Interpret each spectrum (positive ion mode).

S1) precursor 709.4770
major (50-100%): [597.484; 134.982 [CH5NaO4P+]]
moderate (10-50%): [709.477 [precursor]; 599.501 [C37H68NaO4+]; 598.489; 575.506; 109.101 [C8H13+]; 95.086 [C7H11+]; 93.070 [C7H9+]; 81.070 [C6H9+]]
minor (0-10%): [576.508; 227.204; 133.103 [C10H13+]; 121.103 [C9H13+]; 107.087 [C8H11+]; 85.103 [C6H13+]; 83.087 [C6H11+]; 79.056 [C6H7+]]
Assignment: C38H71NaO8P+; most likely C38H71O8P as [M+Na]+. No structure assigned. Likely class: Glycerophospholipids. RT = 6.5 min.
Chance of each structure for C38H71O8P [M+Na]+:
- CCCCCC=CCC=CCCCCCCCC(=O)OC(COC(=O)CCCCCCCCCCCCCCC)COP(=O)(O)OC (0.30)
- CCCC=CCC=CCCCCCCCC(=O)OC(COC(=O)CCCCCCCCCCCCCCCCC)COP(=O)(O)OC (0.07)
- not listed (0.63)

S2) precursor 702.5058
major (50-100%): [575.503; 573.488 [C37H65O4+]]
moderate (10-50%): [574.491; 169.026 [C4H10O5P+]; 121.101 [C9H13+]; 109.101 [C8H13+]; 95.086 [C7H11+]; 93.070 [C7H9+]; 85.102 [C6H13+]; 81.070 [C6H9+]]
minor (0-10%): [239.241; 135.117 [C10H15+]; 123.117 [C9H15+]; 119.086 [C9H11+]; 107.087 [C8H11+]; 97.102 [C7H13+]; 83.086 [C6H11+]; 79.055 [C6H7+]]
Assignment: Tentative composition C38H73NO8P+. RT = 6.5 min.
Chance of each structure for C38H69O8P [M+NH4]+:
- CCC=CCC=CCC=CCCCCCCCC(=O)OC(COC(=O)CCCCCCCCCCCCCCC)COP(=O)(O)OC (0.13)
- not listed (0.87)

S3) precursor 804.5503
major (50-100%): [146.982 [C2H5NaO4P+]]
moderate (10-50%): [804.549 [precursor]; 746.481 [C40H70NNaO8P+ loss of C4H10]; 745.477 [C41H71NaO8P+ loss of C3H9N]; 622.488; 621.484; 95.086 [C7H11+]; 86.097 [C5H12N+]; 81.070 [C6H9+]]
minor (0-10%): [747.487; 623.496; 600.506; 599.503; 465.237; 123.117; 109.101 [C8H13+]; 93.070 [C7H9+]; 79.055]
Assignment: Tentatively the lipid PC 36:4 (C44H80NO8P, [M+Na]+). RT = 6.5 min

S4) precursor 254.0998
major (50-100%): [172.097 [C8H14NO3+ loss of C2H3NaO2]; 87.045 [C4H7O2+]]
moderate (10-50%): [254.100 [precursor]; 173.100]
minor (0-10%): [194.079 [C8H13NNaO3+ loss of C2H4O2]; 186.113 [C9H16NO3+ loss of CHNaO2]; 101.060 [C5H9O2+]; 88.048; 86.061]
Assignment: Tentatively 2-[acetyl(2-acetyloxyethyl)amino]ethyl acetate, CC(=O)OCCN(CCOC(C)=O)C(C)=O (C10H17NO5, [M+Na]+). RT = 6.6 min.
Chance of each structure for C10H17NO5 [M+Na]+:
- 2-[acetyl(2-acetyloxyethyl)amino]ethyl acetate, CC(=O)OCCN(CCOC(C)=O)C(C)=O (0.65)
- not listed (0.35)

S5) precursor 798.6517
major (50-100%): [262.253 [C18H32N+]]
moderate (10-50%): [601.575; 600.572 [C40H74NO2+]; 263.256; 184.073]
minor (0-10%): [780.651; 619.587 [C44H75O+]; 618.580 [C40H76NO3+]; 602.583; 356.359; 280.263 [C18H34NO+]; 262.214; 250.252 [C17H32N+]; 245.226 [C18H29+]; 121.103; 94.065 [C6H8N+]; 93.071; 81.070 [C6H9+]]
Assignment: Tentative composition C46H88NO9+. This scan alone may not settle the call. RT = 6.6 min

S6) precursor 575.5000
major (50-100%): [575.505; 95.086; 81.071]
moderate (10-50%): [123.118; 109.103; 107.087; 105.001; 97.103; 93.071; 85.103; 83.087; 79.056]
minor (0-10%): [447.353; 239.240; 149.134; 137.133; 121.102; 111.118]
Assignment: Formula candidates: C37H67O4+ 0.24. Small ions: 149.134 C11H17+, 137.133 C10H17+, 123.118 C9H15+, 121.102 C9H13+, 111.118 C8H15+, 109.103 C8H13+, 107.087 C8H11+, 97.103 C7H13+, 95.086 C7H11+, 93.071 C7H9+, 85.103 C6H13+, 83.087 C6H11+, 81.071 C6H9+, 79.056 C6H7+. RT = 6.6 min

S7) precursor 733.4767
major (50-100%): [621.485; 134.982 [CH5NaO4P+]]
moderate (10-50%): [733.474 [precursor]; 622.488; 599.501; 184.073; 95.086 [C7H11+]; 81.070 [C6H9+]]
minor (0-10%): [623.493; 620.485; 600.508; 453.238; 121.101 [C9H13+]; 109.102 [C8H13+]; 107.086; 93.071 [C7H9+]; 91.056; 79.055 [C6H7+]]
Assignment: [M+Na]+ of C40H71O8P; a weak lead is CCCCCC=CCC=CCCCCCCCC(=O)OCC(COP(=O)(O)OC)OC(=O)CCCCCCCC=CCC=CCCCCC or something close to it. RT = 6.6 min.
Chance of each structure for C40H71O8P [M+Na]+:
- CCCCCC=CCC=CCCCCCCCC(=O)OCC(COP(=O)(O)OC)OC(=O)CCCCCCCC=CCC=CCCCCC (0.61)
- CCC=CCC=CCC=CCCCCCCCCCC(=O)OC(COC(=O)CCCCCCCC=CCCCCCC)COP(=O)(O)OC (0.04)
- not listed (0.35)

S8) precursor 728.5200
major (50-100%): [600.507; 599.503]
moderate (10-50%): [601.514; 109.101 [C8H13+]; 95.086 [C7H11+]; 93.070 [C7H9+]; 81.070 [C6H9+]]
minor (0-10%): [263.237 [C18H31O+]; 184.073 [C5H15NO4P+]; 169.026 [C4H10O5P+]; 135.117 [C10H15+]; 133.101 [C10H13+]; 123.117 [C9H15+]; 121.101 [C9H13+]; 107.086 [C8H11+]; 91.055 [C7H7+]; 83.086 [C6H11+]; 79.055 [C6H7+]]
Assignment: Likely CCCCCC=CCC=CCCCCCCCC(=O)OCC(COP(=O)(O)OC)OC(=O)CCCCCCCC=CCC=CCCCCC or a close isomer (C40H71O8P, [M+NH4]+). RT = 6.6 min.
Chance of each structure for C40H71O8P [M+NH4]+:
- CCCCCC=CCC=CCCCCCCCC(=O)OCC(COP(=O)(O)OC)OC(=O)CCCCCCCC=CCC=CCCCCC (0.72)
- CCC=CCC=CCC=CCCCCCCCCCC(=O)OC(COC(=O)CCCCCCCC=CCCCCCC)COP(=O)(O)OC (0.03)
- not listed (0.25)

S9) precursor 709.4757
major (50-100%): [597.485; 134.982 [CH5NaO4P+]]
moderate (10-50%): [599.501 [C37H68NaO4+]; 598.488; 575.503; 109.101 [C8H13+]; 95.086 [C7H11+]; 81.071 [C6H9+]]
minor (0-10%): [576.515; 453.245; 179.131; 135.118 [C10H15+]; 123.118 [C9H15+]; 121.103 [C9H13+]; 107.087; 93.071 [C7H9+]; 83.087 [C6H11+]; 79.056 [C6H7+]]
Assignment: C38H71NaO8P+; most likely C38H71O8P as [M+Na]+. No structure assigned. Likely class: Glycerophospholipids. RT = 6.6 min.
Chance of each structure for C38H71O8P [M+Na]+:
- CCCCCC=CCC=CCCCCCCCC(=O)OC(COC(=O)CCCCCCCCCCCCCCC)COP(=O)(O)OC (0.30)
- CCCC=CCC=CCCCCCCCC(=O)OC(COC(=O)CCCCCCCCCCCCCCCCC)COP(=O)(O)OC (0.07)
- not listed (0.63)

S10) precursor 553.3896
major (50-100%): [313.180 [C15H30NaO3S+]]
moderate (10-50%): [553.390 [precursor]; 314.184]
minor (0-10%): [315.179; 263.198 [C15H28NaO2+]]
Assignment: C30H58NaO5S+; most likely C30H58O5S as [M+Na]+. No structure assigned. RT = 6.6 min.
Chance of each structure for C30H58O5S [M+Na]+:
- Didodecyl 3,3'-sulphinylbispropionate, CCCCCCCCCCCCOC(=O)CC[S+]([O-])CCC(=O)OCCCCCCCCCCCC (0.37)
- not listed (0.63)

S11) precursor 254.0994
major (50-100%): [172.097 [C8H14NO3+ loss of C2H3NaO2]; 87.045 [C4H7O2+]]
moderate (10-50%): [254.099 [precursor]; 173.100]
minor (0-10%): [194.079 [C8H13NNaO3+ loss of C2H4O2]; 186.115; 101.060 [C5H9O2+]; 88.049; 86.062]
Assignment: Tentatively 2-[acetyl(2-acetyloxyethyl)amino]ethyl acetate, CC(=O)OCCN(CCOC(C)=O)C(C)=O (C10H17NO5, [M+Na]+). Likely class: Carboxylic acids and derivatives. RT = 6.7 min.
Chance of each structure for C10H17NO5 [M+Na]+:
- 2-[acetyl(2-acetyloxyethyl)amino]ethyl acetate, CC(=O)OCCN(CCOC(C)=O)C(C)=O (0.65)
- not listed (0.35)

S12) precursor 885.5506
major (50-100%): [607.254 [C35H35N4O6+]; 547.234 [C33H31N4O4+]]
moderate (10-50%): [608.259; 606.246; 579.259 [C34H35N4O5+]; 548.238; 519.241 [C32H31N4O3+]]
minor (0-10%): [885.555 [precursor]; 857.551; 609.266; 580.263; 549.243; 547.154; 520.253 [C34H34NO4+]; 475.210; 474.204 [C27H28N3O5+]; 473.207; 447.226]
Assignment: C55H73N4O6+; most likely C55H72N4O6 as [M+H]+. No structure assigned. Likely class: Tetrapyrroles and derivatives. RT = 6.7 min.
Chance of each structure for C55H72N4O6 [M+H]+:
- C=CC1=C(C)C2=NC1=CC1=NC(=C(CC)C1=CO)C=c1[nH]c3c(c1C)C(=O)C(C(=O)OC)C=3C1=NC(=C2)C(C)C1CCC(=O)OCC=C(C)CCCC(C)CCCC(C)CCCC(C)C (0.30)
- C=CC1=C(C)C2=NC1=CC1=NC(=CC3=NC4=C(C5=NC(=C2)C(C)C5CCC(=O)OCC=C(C)CCCC(C)CCCC(C)CCCC(C)C)C(O)(C(=O)OC)C(=O)C4=C3C)C(CC)=C1C (0.07)
- C=CC1=C2C=C3N=C(C=c4[nH]c5c(c4C)C(=O)C(C(=O)OC)C=5C4=NC(=CC(=N2)C1=CO)C(C)C4CCC(=O)OCC=C(C)CCCC(C)CCCC(C)CCCC(C)C)C(CC)=C3C (0.04)
- not listed (0.59)

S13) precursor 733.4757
major (50-100%): [621.485; 134.982 [CH5NaO4P+]]
moderate (10-50%): [733.475 [precursor]; 623.496; 622.489; 599.504; 184.073; 95.086 [C7H11+]; 81.070 [C6H9+]]
minor (0-10%): [600.507; 453.239; 123.117 [C9H15+]; 121.103 [C9H13+]; 109.101 [C8H13+]; 107.086 [C8H11+]; 93.070 [C7H9+]; 83.086 [C6H11+]; 79.055 [C6H7+]]
Assignment: [M+Na]+ of C40H71O8P; a weak lead is CCCCCC=CCC=CCCCCCCCC(=O)OCC(COP(=O)(O)OC)OC(=O)CCCCCCCC=CCC=CCCCCC or something close to it. RT = 6.7 min.
Chance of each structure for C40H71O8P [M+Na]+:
- CCCCCC=CCC=CCCCCCCCC(=O)OCC(COP(=O)(O)OC)OC(=O)CCCCCCCC=CCC=CCCCCC (0.61)
- CCC=CCC=CCC=CCCCCCCCCCC(=O)OC(COC(=O)CCCCCCCC=CCCCCCC)COP(=O)(O)OC (0.04)
- not listed (0.35)

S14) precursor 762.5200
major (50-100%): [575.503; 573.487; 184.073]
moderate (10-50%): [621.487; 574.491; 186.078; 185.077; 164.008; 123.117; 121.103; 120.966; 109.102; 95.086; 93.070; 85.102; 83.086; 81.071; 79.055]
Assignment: Small ions: 123.117 C9H15+, 121.103 C9H13+, 109.102 C8H13+, 95.086 C7H11+, 93.070 C7H9+, 85.102 C6H13+, 83.086 C6H11+, 81.071 C6H9+, 79.055 C6H7+. RT = 6.7 min

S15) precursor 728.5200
major (50-100%): [599.503 [C39H67O4+]]
moderate (10-50%): [601.514; 600.507; 169.026 [C4H10O5P+]; 121.102 [C9H13+]; 109.102 [C8H13+]; 95.086 [C7H11+]; 93.070 [C7H9+]; 81.070 [C6H9+]; 79.055 [C6H7+]]
minor (0-10%): [263.237 [C18H31O+]; 184.074 [C5H15NO4P+]; 135.117 [C10H15+]; 133.101 [C10H13+]; 123.117 [C9H15+]; 107.086 [C8H11+]; 91.055 [C7H7+]; 83.087 [C6H11+]]
Assignment: Likely CCCCCC=CCC=CCCCCCCCC(=O)OCC(COP(=O)(O)OC)OC(=O)CCCCCCCC=CCC=CCCCCC or a close isomer (C40H71O8P, [M+NH4]+). RT = 6.7 min.
Chance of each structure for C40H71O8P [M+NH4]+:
- CCCCCC=CCC=CCCCCCCCC(=O)OCC(COP(=O)(O)OC)OC(=O)CCCCCCCC=CCC=CCCCCC (0.72)
- CCC=CCC=CCC=CCCCCCCCCCC(=O)OC(COC(=O)CCCCCCCC=CCCCCCC)COP(=O)(O)OC (0.03)
- not listed (0.25)

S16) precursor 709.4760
major (50-100%): [597.485; 134.982 [CH5NaO4P+]]
moderate (10-50%): [599.501 [C37H68NaO4+]; 598.489; 575.502; 109.102 [C8H13+]; 95.086 [C7H11+]; 81.070 [C6H9+]]
minor (0-10%): [596.485; 576.505; 453.244; 135.118 [C10H15+]; 123.119 [C9H15+]; 121.103 [C9H13+]; 107.087 [C8H11+]; 93.071 [C7H9+]; 83.087 [C6H11+]; 79.056 [C6H7+]]
Assignment: C38H71NaO8P+; most likely C38H71O8P as [M+Na]+. No structure assigned. RT = 6.7 min.
Chance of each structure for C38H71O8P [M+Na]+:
- CCCCCC=CCC=CCCCCCCCC(=O)OC(COC(=O)CCCCCCCCCCCCCCC)COP(=O)(O)OC (0.30)
- CCCC=CCC=CCCCCCCCC(=O)OC(COC(=O)CCCCCCCCCCCCCCCCC)COP(=O)(O)OC (0.07)
- not listed (0.63)

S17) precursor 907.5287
major (50-100%): [553.221 [C33H30N4NaO3+]]
moderate (10-50%): [629.237; 554.224; 525.226]
minor (0-10%): [907.531 [precursor]; 630.240; 555.225; 553.140; 553.103; 526.233; 524.221; 184.076]
Assignment: Tentative composition C55H72N4NaO6+. RT = 6.7 min.
Chance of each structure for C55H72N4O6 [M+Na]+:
- Pheophytin-b, C=Cc1c(C)c2cc3nc(c4c5[nH]c(cc6nc(cc1[nH]2)C(C=O)=C6CC)c(C)c5C(=O)C4C(=O)OC)C(CCC(=O)OCC=C(C)CCCC(C)CCCC(C)CCCC(C)C)C3C (0.13)
- not listed (0.87)

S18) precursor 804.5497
major (50-100%): [146.982 [C2H5NaO4P+]]
moderate (10-50%): [804.550 [precursor]; 746.481 [C40H70NNaO8P+ loss of C4H10]; 745.477 [C41H71NaO8P+ loss of C3H9N]; 622.489; 621.485; 95.086 [C7H11+]; 86.097 [C5H12N+]; 81.071 [C6H9+]]
minor (0-10%): [747.490; 623.498; 600.507; 599.504; 465.237; 123.117; 109.102 [C8H13+]; 93.070 [C7H9+]; 79.055]
Assignment: Tentatively the lipid PC 36:4 (C44H80NO8P, [M+Na]+). RT = 6.7 min

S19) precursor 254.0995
major (50-100%): [172.097 [C8H14NO3+ loss of C2H3NaO2]; 87.045 [C4H7O2+]]
moderate (10-50%): [254.100 [precursor]; 173.100]
minor (0-10%): [194.079 [C8H13NNaO3+ loss of C2H4O2]; 186.113 [C9H16NO3+ loss of CHNaO2]; 101.060 [C5H9O2+]; 88.049; 86.061]
Assignment: Tentatively 2-[acetyl(2-acetyloxyethyl)amino]ethyl acetate, CC(=O)OCCN(CCOC(C)=O)C(C)=O (C10H17NO5, [M+Na]+). Likely class: Carboxylic acids and derivatives. RT = 6.8 min.
Chance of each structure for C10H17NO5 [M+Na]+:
- 2-[acetyl(2-acetyloxyethyl)amino]ethyl acetate, CC(=O)OCCN(CCOC(C)=O)C(C)=O (0.65)
- not listed (0.35)

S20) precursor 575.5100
major (50-100%): [575.506 [precursor]; 105.001; 95.086 [C7H11+]; 81.071 [C6H9+]]
moderate (10-50%): [123.119 [C9H15+]; 121.103 [C9H13+]; 109.101 [C8H13+]; 107.087 [C8H11+]; 97.103 [C7H13+]; 93.071 [C7H9+]; 85.102 [C6H13+]; 83.087 [C6H11+]; 79.055 [C6H7+]]
minor (0-10%): [263.241; 239.239 [C16H31O+]; 161.134 [C12H17+]; 135.118 [C10H15+]; 91.056 [C7H7+]]
Assignment: C37H67O4+; most likely C37H68O5 as [M+H-H2O]+. No structure assigned. Likely class: Glycerolipids. RT = 6.8 min

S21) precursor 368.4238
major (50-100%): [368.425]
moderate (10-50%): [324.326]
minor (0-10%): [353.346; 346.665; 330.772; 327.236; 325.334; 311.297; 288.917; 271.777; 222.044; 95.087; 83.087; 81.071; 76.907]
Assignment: Tentative composition C25H54N+. This scan alone may not settle the call. RT = 6.8 min

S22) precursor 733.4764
major (50-100%): [621.485; 134.982 [CH5NaO4P+]]
moderate (10-50%): [733.475 [precursor]; 622.489; 599.503; 283.263 [C18H35O2+]; 95.086 [C7H11+]; 81.070 [C6H9+]]
minor (0-10%): [623.493; 620.474; 600.506; 453.235; 184.073; 123.117; 121.101; 109.101 [C8H13+]; 93.070 [C7H9+]; 79.055 [C6H7+]]
Assignment: [M+Na]+ of C40H71O8P; a weak lead is CCCCCC=CCC=CCCCCCCCC(=O)OCC(COP(=O)(O)OC)OC(=O)CCCCCCCC=CCC=CCCCCC or something close to it. RT = 6.8 min.
Chance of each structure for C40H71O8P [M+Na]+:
- CCCCCC=CCC=CCCCCCCCC(=O)OCC(COP(=O)(O)OC)OC(=O)CCCCCCCC=CCC=CCCCCC (0.61)
- CCC=CCC=CCC=CCCCCCCCCCC(=O)OC(COC(=O)CCCCCCCC=CCCCCCC)COP(=O)(O)OC (0.04)
- not listed (0.35)

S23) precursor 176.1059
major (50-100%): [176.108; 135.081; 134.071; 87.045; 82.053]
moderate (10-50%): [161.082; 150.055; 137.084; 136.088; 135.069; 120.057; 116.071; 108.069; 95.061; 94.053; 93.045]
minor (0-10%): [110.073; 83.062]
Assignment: Tentative composition C11H14NO+. This scan alone may not settle the call. RT = 6.8 min

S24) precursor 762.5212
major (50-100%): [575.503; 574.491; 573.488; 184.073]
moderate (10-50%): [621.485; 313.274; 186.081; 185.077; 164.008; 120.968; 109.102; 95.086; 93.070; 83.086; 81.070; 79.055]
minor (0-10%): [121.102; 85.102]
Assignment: Small ions: 121.102 C9H13+, 109.102 C8H13+, 95.086 C7H11+, 93.070 C7H9+, 85.102 C6H13+, 83.086 C6H11+, 81.070 C6H9+, 79.055 C6H7+. RT = 6.8 min

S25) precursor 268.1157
major (50-100%): [186.112; 172.097 [C8H14NO3+ loss of C3H5NaO2]; 101.060 [C5H9O2+]]
moderate (10-50%): [87.045 [C4H7O2+]]
minor (0-10%): [251.202; 208.097; 194.081; 187.119; 173.103; 109.103; 98.986; 95.087]
Assignment: C11H19NNaO5+; most likely C11H19NO5 as [M+Na]+. No structure assigned. Likely class: Carboxylic acids and derivatives. This ion alone may not settle the call. RT = 6.8 min

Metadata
Instrument: Q-Exactive
This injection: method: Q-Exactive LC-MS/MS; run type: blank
Data set: 3D-Maize I
Keywords: Maize, Metabolomics, LC-MS/MS
